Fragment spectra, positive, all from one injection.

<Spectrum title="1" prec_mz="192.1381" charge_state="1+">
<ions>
<pt mz="192.138" intensity="823" ann="precursor"/>
<pt mz="168.945" intensity="14"/>
<pt mz="151.976" intensity="12"/>
<pt mz="133.032" intensity="91"/>
<pt mz="132.889" intensity="26"/>
<pt mz="129.953" intensity="19"/>
<pt mz="128.019" intensity="105"/>
<pt mz="119.049" intensity="1000" ann="C8H7O+"/>
<pt mz="113.963" intensity="14"/>
<pt mz="110.008" intensity="29"/>
<pt mz="109.065" intensity="31"/>
<pt mz="100.076" intensity="68" ann="C5H10NO+"/>
<pt mz="100.024" intensity="13"/>
<pt mz="91.054" intensity="26"/>
</ions>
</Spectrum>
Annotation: The ion is C12H18NO+. A better scan would help confirm this. Confidence 0.97. It comes off at 0.4 min.

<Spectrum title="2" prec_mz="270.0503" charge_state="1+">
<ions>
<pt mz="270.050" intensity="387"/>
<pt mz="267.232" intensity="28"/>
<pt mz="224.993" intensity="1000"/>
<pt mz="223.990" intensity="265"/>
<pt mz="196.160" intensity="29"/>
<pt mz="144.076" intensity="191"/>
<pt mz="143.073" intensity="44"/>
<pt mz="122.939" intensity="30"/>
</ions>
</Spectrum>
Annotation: Precursor loses C2H7N to 224.993. It comes off at 2.9 min.

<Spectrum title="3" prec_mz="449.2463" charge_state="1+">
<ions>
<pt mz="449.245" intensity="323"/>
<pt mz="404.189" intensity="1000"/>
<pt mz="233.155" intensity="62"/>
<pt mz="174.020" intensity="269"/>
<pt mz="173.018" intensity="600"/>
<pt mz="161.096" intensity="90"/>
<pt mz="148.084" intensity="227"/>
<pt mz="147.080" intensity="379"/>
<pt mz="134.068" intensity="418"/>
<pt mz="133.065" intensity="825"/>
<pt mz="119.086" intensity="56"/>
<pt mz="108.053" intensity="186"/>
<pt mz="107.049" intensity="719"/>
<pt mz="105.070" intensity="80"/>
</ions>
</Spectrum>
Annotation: Precursor loses C2H7N to 404.189. By mass alone: 119.086 C9H11+, 107.049 C7H7O+, 105.070 C8H9+. It comes off at 3.9 min.

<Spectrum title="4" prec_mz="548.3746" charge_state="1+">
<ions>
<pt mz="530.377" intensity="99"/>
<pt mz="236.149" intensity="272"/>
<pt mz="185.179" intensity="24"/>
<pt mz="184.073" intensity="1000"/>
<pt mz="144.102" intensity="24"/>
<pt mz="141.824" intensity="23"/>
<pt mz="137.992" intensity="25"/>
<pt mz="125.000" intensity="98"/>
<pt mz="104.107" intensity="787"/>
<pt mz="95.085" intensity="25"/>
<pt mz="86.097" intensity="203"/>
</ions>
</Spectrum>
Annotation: By mass alone: 104.107 C5H14NO+, 86.097 C5H12N+. Often a marker: 104.107 (choline); isomers are possible. It comes off at 5.2 min.

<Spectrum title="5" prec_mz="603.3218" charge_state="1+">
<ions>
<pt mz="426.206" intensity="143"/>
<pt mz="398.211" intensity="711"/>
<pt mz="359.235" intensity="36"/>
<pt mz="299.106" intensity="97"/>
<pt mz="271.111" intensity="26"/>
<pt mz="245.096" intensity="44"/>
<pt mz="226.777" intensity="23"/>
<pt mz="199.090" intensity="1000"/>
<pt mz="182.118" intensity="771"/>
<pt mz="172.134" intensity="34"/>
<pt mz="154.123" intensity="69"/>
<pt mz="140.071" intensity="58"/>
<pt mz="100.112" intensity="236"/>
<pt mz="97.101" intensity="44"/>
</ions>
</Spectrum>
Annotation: By mass alone: 154.123 C9H16NO+, 140.071 C7H10NO2+, 100.112 C6H14N+. It comes off at 5.4 min.

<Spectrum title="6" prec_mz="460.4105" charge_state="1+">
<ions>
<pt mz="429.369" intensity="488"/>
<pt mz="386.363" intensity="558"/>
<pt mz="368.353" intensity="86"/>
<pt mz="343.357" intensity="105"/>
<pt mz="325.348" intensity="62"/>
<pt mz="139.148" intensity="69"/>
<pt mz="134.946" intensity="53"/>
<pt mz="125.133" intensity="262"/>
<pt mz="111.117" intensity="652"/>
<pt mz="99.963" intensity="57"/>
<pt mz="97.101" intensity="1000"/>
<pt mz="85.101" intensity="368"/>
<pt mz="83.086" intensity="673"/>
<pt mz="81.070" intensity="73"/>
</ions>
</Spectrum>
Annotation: Ranked ion formulas (unconfirmed): C25H54N3O4+ (score 0.11, explains 94%). Precursor loses CH5N to 429.369. By mass alone: 139.148 C10H19+, 125.133 C9H17+, 111.117 C8H15+, 97.101 C7H13+, 85.101 C6H13+, 83.086 C6H11+, 81.070 C6H9+. It comes off at 7.9 min.

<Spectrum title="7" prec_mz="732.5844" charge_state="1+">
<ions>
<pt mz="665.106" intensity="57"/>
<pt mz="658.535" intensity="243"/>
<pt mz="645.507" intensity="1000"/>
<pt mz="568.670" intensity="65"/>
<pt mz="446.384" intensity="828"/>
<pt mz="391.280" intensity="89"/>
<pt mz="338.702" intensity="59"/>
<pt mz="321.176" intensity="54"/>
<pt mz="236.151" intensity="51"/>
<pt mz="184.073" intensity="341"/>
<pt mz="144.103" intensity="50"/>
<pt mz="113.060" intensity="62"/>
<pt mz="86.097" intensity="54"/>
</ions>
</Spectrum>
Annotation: By mass alone: 113.060 C6H9O2+, 86.097 C5H12N+. It comes off at 8.5 min.

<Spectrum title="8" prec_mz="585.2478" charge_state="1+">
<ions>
<pt mz="585.247" intensity="1000" ann="precursor"/>
<pt mz="167.107" intensity="36" ann="C10H15O2+"/>
<pt mz="159.117" intensity="42" ann="C12H15+"/>
<pt mz="157.101" intensity="40" ann="C12H13+"/>
<pt mz="145.101" intensity="75" ann="C11H13+"/>
<pt mz="133.101" intensity="53" ann="C10H13+"/>
<pt mz="133.065" intensity="67" ann="C9H9O+"/>
<pt mz="121.101" intensity="55" ann="C9H13+"/>
<pt mz="119.085" intensity="102" ann="C9H11+"/>
<pt mz="110.105" intensity="106"/>
<pt mz="109.101" intensity="227" ann="C8H13+"/>
<pt mz="107.085" intensity="65" ann="C8H11+"/>
<pt mz="105.070" intensity="50" ann="C8H9+"/>
<pt mz="95.086" intensity="45" ann="C7H11+"/>
</ions>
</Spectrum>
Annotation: Best ion formula, uncertain: C34H34N4NaO4+. Another ion of the same compound would help confirm this. Confidence 0.79. It comes off at 9.0 min.

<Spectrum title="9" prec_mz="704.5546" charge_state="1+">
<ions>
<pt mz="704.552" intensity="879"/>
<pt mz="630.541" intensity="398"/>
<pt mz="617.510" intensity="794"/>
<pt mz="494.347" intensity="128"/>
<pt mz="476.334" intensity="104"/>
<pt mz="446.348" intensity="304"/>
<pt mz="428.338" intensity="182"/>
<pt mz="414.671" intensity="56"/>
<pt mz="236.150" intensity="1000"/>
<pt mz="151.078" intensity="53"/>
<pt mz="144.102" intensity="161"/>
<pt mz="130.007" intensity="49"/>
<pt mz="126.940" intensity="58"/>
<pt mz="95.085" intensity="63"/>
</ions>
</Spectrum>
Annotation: By mass alone: 144.102 C7H14NO2+, 95.085 C7H11+. It comes off at 9.7 min.

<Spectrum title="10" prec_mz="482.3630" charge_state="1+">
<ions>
<pt mz="241.123" intensity="147" ann="C16H17O2+"/>
<pt mz="225.091" intensity="560" ann="C15H13O2+"/>
<pt mz="223.113" intensity="113" ann="C16H15O+"/>
<pt mz="207.211" intensity="155" ann="C15H27+"/>
<pt mz="151.149" intensity="274" ann="C11H19+"/>
<pt mz="137.133" intensity="217" ann="C10H17+"/>
<pt mz="125.133" intensity="74" ann="C9H17+"/>
<pt mz="123.117" intensity="359" ann="C9H15+"/>
<pt mz="111.117" intensity="467" ann="C8H15+"/>
<pt mz="109.101" intensity="311" ann="C8H13+"/>
<pt mz="97.101" intensity="416" ann="C7H13+"/>
<pt mz="95.085" intensity="1000" ann="C7H11+"/>
<pt mz="83.086" intensity="115" ann="C6H11+"/>
<pt mz="81.070" intensity="734" ann="C6H9+"/>
</ions>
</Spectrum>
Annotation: Ion C31H48NO3+, likely [M+NH4]+ of C31H44O3; structure open. Confidence 0.86. It comes off at 9.9 min.

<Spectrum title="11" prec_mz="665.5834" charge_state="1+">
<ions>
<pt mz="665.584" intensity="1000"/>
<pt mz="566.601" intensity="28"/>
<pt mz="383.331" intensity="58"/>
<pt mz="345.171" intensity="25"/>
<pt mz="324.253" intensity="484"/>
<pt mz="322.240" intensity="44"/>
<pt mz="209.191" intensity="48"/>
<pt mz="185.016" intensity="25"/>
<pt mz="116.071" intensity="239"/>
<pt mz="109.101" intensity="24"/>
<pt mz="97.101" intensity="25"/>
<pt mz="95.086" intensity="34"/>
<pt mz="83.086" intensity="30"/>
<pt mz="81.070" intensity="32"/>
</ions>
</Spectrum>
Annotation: Ranked ion formulas (unconfirmed): C40H77N2O5+ (score 0.76, explains 76%). Under C40H77N2O5+: assigned ions: 324.253 C19H34NO3+, 209.191 C14H25O+, 116.071 C5H10NO2+, 109.101 C8H13+, 97.101 C7H13+, 95.086 C7H11+, 83.086 C6H11+, 81.070 C6H9+. It comes off at 10.6 min.

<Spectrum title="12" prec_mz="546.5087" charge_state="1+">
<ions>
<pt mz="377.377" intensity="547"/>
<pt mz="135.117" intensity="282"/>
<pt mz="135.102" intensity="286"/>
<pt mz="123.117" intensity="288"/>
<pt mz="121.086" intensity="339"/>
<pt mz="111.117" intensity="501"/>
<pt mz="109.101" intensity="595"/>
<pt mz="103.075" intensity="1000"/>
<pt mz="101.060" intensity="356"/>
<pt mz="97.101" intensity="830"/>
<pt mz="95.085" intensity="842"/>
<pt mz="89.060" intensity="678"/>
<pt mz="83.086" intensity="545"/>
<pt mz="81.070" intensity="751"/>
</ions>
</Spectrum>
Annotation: Ranked ion formulas (unconfirmed): C32H68NO5+ (score 0.52, explains 84%). The first would be C32H64O5 as [M+NH4]+. Under C32H68NO5+: peaks explained: 135.117 C10H15+, 135.102 C6H15O3+, 123.117 C9H15+, 121.086 C5H13O3+, 111.117 C8H15+, 109.101 C8H13+, 103.075 C5H11O2+, 101.060 C5H9O2+, 97.101 C7H13+, 95.085 C7H11+, 83.086 C6H11+, 81.070 C6H9+. It comes off at 10.8 min.

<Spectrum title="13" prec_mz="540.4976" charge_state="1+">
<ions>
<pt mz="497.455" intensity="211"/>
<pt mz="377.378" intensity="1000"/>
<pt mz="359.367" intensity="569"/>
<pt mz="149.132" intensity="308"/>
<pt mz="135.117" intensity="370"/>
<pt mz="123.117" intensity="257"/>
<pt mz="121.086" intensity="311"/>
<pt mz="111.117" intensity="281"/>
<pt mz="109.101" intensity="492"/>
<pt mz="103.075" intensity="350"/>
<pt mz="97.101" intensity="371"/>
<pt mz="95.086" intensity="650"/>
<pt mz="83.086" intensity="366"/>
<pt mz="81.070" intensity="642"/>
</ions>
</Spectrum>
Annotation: Ranked ion formulas (unconfirmed): C33H66NO4+ (score 0.72, explains 93%). Under C33H66NO4+: assigned ions: 497.455 C31H61O4+, 377.378 C26H49O+, 149.132 C11H17+, 135.117 C10H15+, 123.117 C9H15+, 121.086 C5H13O3+, 111.117 C8H15+, 109.101 C8H13+, 103.075 C5H11O2+, 97.101 C7H13+, 95.086 C7H11+, 83.086 C6H11+, 81.070 C6H9+. It comes off at 11.0 min.

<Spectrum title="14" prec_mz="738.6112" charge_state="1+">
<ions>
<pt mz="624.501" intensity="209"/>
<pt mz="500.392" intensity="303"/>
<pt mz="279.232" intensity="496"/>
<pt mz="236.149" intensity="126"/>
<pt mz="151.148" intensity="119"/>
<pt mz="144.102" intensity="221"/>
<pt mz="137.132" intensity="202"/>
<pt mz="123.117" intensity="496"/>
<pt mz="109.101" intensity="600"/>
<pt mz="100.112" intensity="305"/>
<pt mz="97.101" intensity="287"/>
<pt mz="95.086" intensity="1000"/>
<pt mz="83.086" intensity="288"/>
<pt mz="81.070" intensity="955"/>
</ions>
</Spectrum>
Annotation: By mass alone: 151.148 C11H19+, 144.102 C7H14NO2+, 137.132 C10H17+, 123.117 C9H15+, 109.101 C8H13+, 100.112 C6H14N+, 97.101 C7H13+, 95.086 C7H11+, 83.086 C6H11+, 81.070 C6H9+. It comes off at 11.0 min.

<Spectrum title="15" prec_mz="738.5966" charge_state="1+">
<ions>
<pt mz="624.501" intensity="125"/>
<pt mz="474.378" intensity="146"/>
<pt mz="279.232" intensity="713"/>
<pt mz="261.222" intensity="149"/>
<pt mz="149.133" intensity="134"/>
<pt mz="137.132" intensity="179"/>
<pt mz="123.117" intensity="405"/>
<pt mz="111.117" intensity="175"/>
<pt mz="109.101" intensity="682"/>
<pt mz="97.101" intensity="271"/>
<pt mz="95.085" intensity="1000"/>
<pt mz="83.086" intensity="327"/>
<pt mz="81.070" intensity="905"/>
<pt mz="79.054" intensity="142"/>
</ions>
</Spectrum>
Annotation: By mass alone: 149.133 C11H17+, 137.132 C10H17+, 123.117 C9H15+, 111.117 C8H15+, 109.101 C8H13+, 97.101 C7H13+, 95.085 C7H11+, 83.086 C6H11+, 81.070 C6H9+, 79.054 C6H7+. It comes off at 11.1 min.

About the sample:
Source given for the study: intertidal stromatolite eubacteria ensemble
Instrument: Q Exactive
Preparation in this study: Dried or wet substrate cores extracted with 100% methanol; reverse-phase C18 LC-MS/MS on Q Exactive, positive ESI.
Material: stromatolite substrate core
Method: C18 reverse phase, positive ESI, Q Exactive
Extract: methanol (100%)
Time: day 1
Core depth: bottom
Setting: Lower of pool
Dataset: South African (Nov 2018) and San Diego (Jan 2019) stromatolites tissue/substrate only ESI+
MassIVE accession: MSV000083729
